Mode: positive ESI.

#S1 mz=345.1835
1. 345.1832,999 (C16H29N2O4S+ (precursor))
2. 327.1525,74
3. 324.9133,47
4. 304.0453,40
5. 261.1263,203 (C11H21N2O3S+ (C5H8O lost))
6. 243.1163,46 (C11H19N2O2S+)
7. 186.8681,39
8. 184.0971,61 (C9H14NO3+)
9. 179.1012,47
10. 179.0927,56
11. 159.0578,182 (C6H11N2OS+)
12. 142.0864,57 (C7H12NO2+)
13. 124.1423,42
14. 114.0369,43 (C5H8NS+)
15. 108.9821,36
16. 87.9964,38
17. 85.8969,40
18. 85.8906,45
19. 85.8778,54
20. 85.8746,48
21. 85.0649,73 (C5H9O+)
22. 57.0704,367 (C4H9+)
ID: Ion formula probably C16H29N2O4S+. Confidence 0.61. Elutes at 587 s.

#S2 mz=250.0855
1. 250.0862,66 (C16H12NO2+ (precursor))
2. 228.0498,40
3. 222.0907,999 (C15H12NO+ (CO lost))
4. 194.0489,49
5. 182.0491,307
6. 179.8601,40
7. 179.0818,32
8. 179.0726,33
9. 169.1716,29
10. 156.0471,59
11. 135.0985,33
12. 124.0346,34
13. 114.0417,30
14. 85.8816,51
15. 75.9898,27
16. 69.0702,53
17. 68.9267,33
ID: Ion formula probably C16H12NO2+. Confidence 0.70. Elutes at 607 s.

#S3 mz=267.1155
1. 267.1152,372 (C13H19N2O2S+ (precursor))
2. 190.0858,999 (C11H12NO2+ (C2H7NS lost))
3. 179.0882,49 (C11H15S+ (C2H4N2O2 lost))
4. 179.0648,48
5. 176.1271,45
6. 160.9250,47
7. 149.0740,568 (C5H13N2OS+)
8. 148.0751,87 (C9H10NO+)
9. 140.0044,46
10. 138.9900,50
11. 132.0475,139 (C5H10NOS+)
12. 131.0635,81 (C5H11N2S+)
13. 120.0806,183 (C8H10N+)
14. 120.0476,81 (C4H10NOS+)
15. 114.0371,65 (C5H8NS+)
16. 102.0372,128 (C4H8NS+)
17. 91.0543,427 (C7H7+)
18. 87.9049,43
19. 85.8926,43
20. 85.8771,54
21. 78.0374,137 (C2H8NS+)
22. 72.0447,141 (C3H6NO+)
ID: Tentatively 3-[(2-phenylacetyl)amino]-N-(2-sulfanylethyl)propanamide, O=C(CCNC(=O)Cc1ccccc1)NCCS (C13H18N2O2S, [M+H]+). Confidence 0.64. Elutes at 601 s.
Candidates for C13H18N2O2S [M+H]+, with the chance of each: 3-[(2-phenylacetyl)amino]-N-(2-sulfanylethyl)propanamide, O=C(CCNC(=O)Cc1ccccc1)NCCS (0.64); other (0.36)

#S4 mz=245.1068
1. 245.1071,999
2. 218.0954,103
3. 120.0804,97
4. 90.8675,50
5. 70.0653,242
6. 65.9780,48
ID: Likely formula C17H12N2 ([M+H]+, ion C17H13N2+). Elutes at 597 s.

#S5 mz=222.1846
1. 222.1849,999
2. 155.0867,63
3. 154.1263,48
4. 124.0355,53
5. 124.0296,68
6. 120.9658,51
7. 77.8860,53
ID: Ion formula probably C14H24NO+. Elutes at 607 s.

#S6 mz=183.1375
1. 179.0867,55
2. 179.0784,57
3. 179.0487,57
4. 179.0302,60
5. 165.1268,320 (C11H17O+ (H2O lost))
6. 156.9105,51
7. 147.1165,480 (C11H15+ (2 H2O lost))
8. 137.1316,55 (C10H17+ (CH2O2 lost))
9. 124.1330,52
10. 123.1165,999 (C9H15+ (C2H4O2 lost))
11. 121.1009,134 (C9H13+ (C2H6O2 lost))
12. 119.0854,60 (C9H11+ (C2H8O2 lost))
13. 110.8462,50
14. 107.0854,67 (C8H11+ (C3H8O2 lost))
15. 105.0696,135 (C8H9+ (C3H10O2 lost))
16. 95.0854,98 (C7H11+ (C4H8O2 lost))
17. 93.0701,53 (C7H9+ (C4H10O2 lost))
18. 91.9987,50
19. 85.8798,54
20. 81.0701,342 (C6H9+)
21. 67.0546,60 (C5H7+)
22. 53.9179,47
ID: Likely formula C11H18O2 ([M+H]+, ion C11H19O2+). Confidence 0.77. Elutes at 588 s.
Candidates for C11H18O2 [M+H]+, with the chance of each: CC1(C)CCCC2(C)OC(=O)CC12 (0.09); 6-(3-hexenyl)tetrahydro-2H-pyran-2-one, CCC=CCCC1CCCC(=O)O1 (0.07); other (0.84)

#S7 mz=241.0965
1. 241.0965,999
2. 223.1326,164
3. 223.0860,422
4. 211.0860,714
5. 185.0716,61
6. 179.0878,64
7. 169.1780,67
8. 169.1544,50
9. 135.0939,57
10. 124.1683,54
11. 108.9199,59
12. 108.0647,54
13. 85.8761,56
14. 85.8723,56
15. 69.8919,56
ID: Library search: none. Tentative formulas, best first: C14H13N2O2+ (score 0.95, explains 33%). The first would be C14H12N2O2 as [M+H]+. Assuming C14H13N2O2+: fragments: 223.0860 C14H11N2O+, 211.0860 C13H11N2O+. Neutral losses: H2O to 223.0860, CH2O to 211.0860. Elutes at 610 s.

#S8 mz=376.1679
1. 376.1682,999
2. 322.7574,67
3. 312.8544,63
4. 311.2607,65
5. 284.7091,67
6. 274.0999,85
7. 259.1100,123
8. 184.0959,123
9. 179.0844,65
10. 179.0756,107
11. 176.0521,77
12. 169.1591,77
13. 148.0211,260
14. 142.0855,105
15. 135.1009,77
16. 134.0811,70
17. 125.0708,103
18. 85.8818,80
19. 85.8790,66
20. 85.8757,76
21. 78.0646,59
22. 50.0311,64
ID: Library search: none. Tentative formulas, best first: C19H26N3O3S+ (score 0.56, explains 60%). The first would be C19H25N3O3S as [M+H]+. Assuming C19H26N3O3S+: main product ions: 274.0999 C14H16N3OS+, 259.1100 C11H19N2O3S+, 184.0959 C9H14NO3+, 176.0521 C10H10NS+, 169.1591 C11H21O+, 148.0211 C8H6NS+, 142.0855 C7H12NO2+, 135.1009 C6H15O3+, 134.0811 C5H12NO3+, 125.0708 C6H9N2O+. Elutes at 585 s.

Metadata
Run details: run type: pooled QC; method: positive ionization, MS/MS, C18 HPLC-HRMS
Study: Comparative metabolomics with Metaboseek reveals functions of peroxisomal alpha-oxidation in C. elegans
